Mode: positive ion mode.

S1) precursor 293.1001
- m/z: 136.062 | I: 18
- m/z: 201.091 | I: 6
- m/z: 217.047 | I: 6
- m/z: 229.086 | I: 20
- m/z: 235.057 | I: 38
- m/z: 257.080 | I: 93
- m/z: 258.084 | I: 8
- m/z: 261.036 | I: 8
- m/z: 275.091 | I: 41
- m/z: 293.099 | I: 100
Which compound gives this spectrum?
Precursor loses H2O to 275.091. Low-mass fragments fit 136.062 C5H6N5+. Often a marker: 136.062 (protonated adenine); isomers are possible. tR 2.3 min.

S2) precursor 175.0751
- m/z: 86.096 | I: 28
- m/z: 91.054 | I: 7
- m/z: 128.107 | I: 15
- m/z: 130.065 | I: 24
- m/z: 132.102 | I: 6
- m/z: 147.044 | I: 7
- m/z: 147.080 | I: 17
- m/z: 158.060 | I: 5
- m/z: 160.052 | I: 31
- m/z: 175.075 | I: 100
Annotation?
Precursor loses CO to 147.080, C2H4 to 147.044. Low-mass fragments fit 130.065 C9H8N+, 128.107 C7H14NO+, 91.054 C7H7+, 86.096 C5H12N+. Often a marker: 130.065 (indole methylene), 91.054 (benzyl or tropylium), 86.096 (leucine or isoleucine immonium); isomers are possible. tR 2.3 min.

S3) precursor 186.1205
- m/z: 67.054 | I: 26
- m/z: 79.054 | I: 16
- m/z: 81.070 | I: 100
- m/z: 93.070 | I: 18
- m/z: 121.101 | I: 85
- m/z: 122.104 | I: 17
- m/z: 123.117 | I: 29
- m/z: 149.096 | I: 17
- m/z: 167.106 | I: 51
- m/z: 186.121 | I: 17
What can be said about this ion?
Ion C10H17O3+, likely [M+H]+ of C10H16O3; structure open. The selected precursor is its M+1 isotope peak. Confidence 0.88. tR 2.3 min.

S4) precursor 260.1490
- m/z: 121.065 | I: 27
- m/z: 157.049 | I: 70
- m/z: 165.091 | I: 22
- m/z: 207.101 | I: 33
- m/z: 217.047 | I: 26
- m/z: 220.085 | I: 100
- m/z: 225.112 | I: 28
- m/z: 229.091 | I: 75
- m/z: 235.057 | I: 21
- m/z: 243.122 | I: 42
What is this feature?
Ion C12H22NO5+, likely [M+NH4]+ of C12H18O5; structure open. tR 2.3 min.

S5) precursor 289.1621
- m/z: 113.060 | I: 6 [C6H9O2+]
- m/z: 151.073 | I: 34
- m/z: 163.072 | I: 23
- m/z: 165.088 | I: 100
- m/z: 181.083 | I: 4
- m/z: 195.099 | I: 99 [C7H11N6O+ loss of C3H10O3]
- m/z: 220.085 | I: 4
- m/z: 225.109 | I: 8 [C8H13N6O2+ loss of C2H8O2]
- m/z: 227.125 | I: 7 [C8H15N6O2+ loss of C2H6O2]
- m/z: 246.050 | I: 7
What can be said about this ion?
Ion C10H21N6O4+, likely [M+H]+ of C10H20N6O4; structure open. Likely class: Organooxygen compounds. Confidence 0.92. tR 2.3 min.
Candidates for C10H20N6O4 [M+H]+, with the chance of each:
COCN(CO)c1nc(N)nc(N(COC)COC)n1, p=0.50
COCNc1nc(NCOC)nc(N(CO)COC)n1, p=0.13
something else, p=0.37

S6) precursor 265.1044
- m/z: 102.091 | I: 5
- m/z: 123.117 | I: 2 [C9H15+]
- m/z: 139.039 | I: 2 [C7H7O3+]
- m/z: 179.031 | I: 7 [C7H8NaO4+ loss of C5H10O]
- m/z: 219.065 | I: 6
- m/z: 223.094 | I: 47 [C10H16NaO4+ loss of C2H2O]
- m/z: 224.097 | I: 9
- m/z: 225.111 | I: 2 [C12H17O4+ loss of HNaO]
- m/z: 247.058 | I: 2
- m/z: 265.105 | I: 100 [precursor]
What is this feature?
Best ion formula, uncertain: C12H18NaO5+. The call may need more than this one scan. Confidence 0.62. tR 2.4 min.

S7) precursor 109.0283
- m/z: 53.039 | I: 27 [C4H5+ loss of C2O2]
- m/z: 55.054 | I: 1
- m/z: 67.054 | I: 23
- m/z: 79.054 | I: 2
- m/z: 81.033 | I: 42 [C5H5O+ loss of CO]
- m/z: 81.070 | I: 8
- m/z: 82.037 | I: 2
- m/z: 87.004 | I: 8
- m/z: 96.009 | I: 1
- m/z: 109.028 | I: 100 [precursor]
What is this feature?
Tentatively 5-Hydroxymethyl-2-furancarboxaldehyde, O=Cc1ccc(CO)o1 or a related isomer (C6H6O3, [M+H-H2O]+). Confidence 0.54. tR 2.5 min.
Candidates, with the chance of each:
5-Hydroxymethyl-2-furancarboxaldehyde, O=Cc1ccc(CO)o1 as [M+H-H2O]+, p=0.27
1,4-benzoquinone, O=C1C=CC(=O)C=C1 as [M+H]+, p=0.04
something else, p=0.69

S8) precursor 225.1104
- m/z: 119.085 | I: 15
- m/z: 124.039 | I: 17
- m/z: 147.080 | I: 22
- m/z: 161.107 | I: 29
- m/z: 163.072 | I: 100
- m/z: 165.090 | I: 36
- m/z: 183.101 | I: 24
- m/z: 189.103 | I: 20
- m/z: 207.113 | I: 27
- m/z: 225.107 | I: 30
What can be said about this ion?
Precursor loses C2H4O2 to 165.090. Low-mass fragments fit 161.107 C10H13N2+, 119.085 C9H11+. tR 2.5 min.

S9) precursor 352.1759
- m/z: 81.033 | I: 86 [C5H5O+]
- m/z: 87.008 | I: 39 [C3H3O3+]
- m/z: 95.049 | I: 30 [C6H7O+]
- m/z: 121.065 | I: 100 [C8H9O+]
- m/z: 123.044 | I: 21 [C7H7O2+]
- m/z: 127.039 | I: 34 [C6H7O3+]
- m/z: 138.091 | I: 17 [C8H12NO+]
- m/z: 252.112 | I: 16
- m/z: 260.128 | I: 18 [C15H18NO3+ loss of C3H8O3]
- m/z: 311.075 | I: 21
Which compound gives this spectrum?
Ion C18H26NO6+, likely [M+H]+ of C18H25NO6; structure open. Likely class: Phenols. Confidence 0.84. tR 2.6 min.
Candidates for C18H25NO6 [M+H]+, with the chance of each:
CC(O)C(O)C(O)C(O)C=CC=CC(=O)NCCc1ccc(O)cc1 (in silico), p=0.21
something else, p=0.79

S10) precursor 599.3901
- m/z: 84.081 | I: 31 [C5H10N+]
- m/z: 102.091 | I: 18 [C5H12NO+]
- m/z: 123.117 | I: 25 [C9H15+]
- m/z: 166.159 | I: 11 [C11H20N+]
- m/z: 184.169 | I: 69 [C11H22NO+]
- m/z: 202.107 | I: 12 [C9H16NO4+]
- m/z: 216.123 | I: 72 [C10H18NO4+]
- m/z: 298.201 | I: 44 [C16H28NO4+]
- m/z: 385.269 | I: 11 [C20H37N2O5+]
- m/z: 599.389 | I: 100 [precursor]
Identity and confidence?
Best ion formula, uncertain: C31H55N2O9+. Confidence 0.67. tR 2.6 min.

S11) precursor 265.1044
- m/z: 119.085 | I: 3 [C9H11+]
- m/z: 135.080 | I: 5 [C9H11O+]
- m/z: 165.091 | I: 3 [C10H13O2+]
- m/z: 175.075 | I: 5 [C11H11O2+ loss of CH7NaO3]
- m/z: 187.112 | I: 4
- m/z: 201.127 | I: 3
- m/z: 203.106 | I: 5
- m/z: 223.094 | I: 12 [C10H16NaO4+ loss of C2H2O]
- m/z: 247.132 | I: 5
- m/z: 265.104 | I: 100 [precursor]
Annotation?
Ion C12H18NaO5+, likely [M+Na]+ of C12H18O5; structure open. This ion alone may not settle the call. Confidence 0.86. tR 2.6 min.

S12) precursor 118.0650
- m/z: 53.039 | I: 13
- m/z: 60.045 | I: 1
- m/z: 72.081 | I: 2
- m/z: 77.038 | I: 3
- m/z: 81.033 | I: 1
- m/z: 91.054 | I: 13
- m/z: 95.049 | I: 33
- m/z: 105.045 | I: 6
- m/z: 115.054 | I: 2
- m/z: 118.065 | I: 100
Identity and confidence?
Best ion formula, uncertain: C8H8N+. tR 2.7 min.

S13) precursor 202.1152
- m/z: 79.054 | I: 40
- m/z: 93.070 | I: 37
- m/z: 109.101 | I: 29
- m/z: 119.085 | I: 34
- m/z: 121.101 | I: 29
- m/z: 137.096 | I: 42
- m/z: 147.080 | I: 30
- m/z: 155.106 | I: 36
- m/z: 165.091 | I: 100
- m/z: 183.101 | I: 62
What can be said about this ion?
Ion C10H17O4+, likely [M+H]+ of C10H16O4; structure open. The selected precursor is its M+1 isotope peak. Confidence 0.86. tR 2.7 min.

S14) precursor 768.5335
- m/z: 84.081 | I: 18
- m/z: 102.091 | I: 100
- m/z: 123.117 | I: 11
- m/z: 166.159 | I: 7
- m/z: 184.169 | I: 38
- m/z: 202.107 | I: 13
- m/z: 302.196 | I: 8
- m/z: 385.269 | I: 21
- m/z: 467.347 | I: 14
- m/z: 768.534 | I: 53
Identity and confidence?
Low-mass fragments fit 166.159 C11H20N+, 123.117 C9H15+, 102.091 C5H12NO+, 84.081 C5H10N+. Often a marker: 84.081 (lysine or pipecolate immonium); isomers are possible. tR 2.7 min.

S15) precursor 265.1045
- m/z: 81.070 | I: 4 [C6H9+]
- m/z: 121.101 | I: 3
- m/z: 123.117 | I: 4 [C9H15+]
- m/z: 179.031 | I: 2 [C7H8NaO4+ loss of C5H10O]
- m/z: 189.055 | I: 3
- m/z: 219.064 | I: 2
- m/z: 221.044 | I: 3
- m/z: 223.095 | I: 11 [C10H16NaO4+ loss of C2H2O]
- m/z: 224.097 | I: 3
- m/z: 265.103 | I: 100 [precursor]
What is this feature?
Best ion formula, uncertain: C12H18NaO5+. Confidence 0.81. tR 2.8 min.
Candidates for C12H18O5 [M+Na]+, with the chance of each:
(5-acetyloxy-9-oxabicyclo[6.1.0]nonan-4-yl) acetate, CC(=O)OC1CCC2OC2CCC1OC(C)=O, p=0.14
Dendrodolide C, CC1CC(O)CC(=O)CC=CC(O)CC(=O)O1, p=0.03
CC(=O)OC1CCC(OC(C)=O)C2CCC1O2, p=0.03
something else, p=0.80

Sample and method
Sample origin: Alternaria
Mass spectrometer: Q Exactive
Preparation in this study: 3 weeks solid Cheerios culture, ethyl acetate extraction, resuspended in 9:1 methanol-water with sulfadimethoxine; Vanquish C18 (Kinetex) reverse phase, Q Exactive Plus, positive ESI.
Method: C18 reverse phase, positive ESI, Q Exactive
Material: fungal culture extract
Time: 3 weeks
Extract: ethyl acetate
Dataset: Chemical and Genetic Fungal Diversity
Tags: LCMS, ALTERNARIA
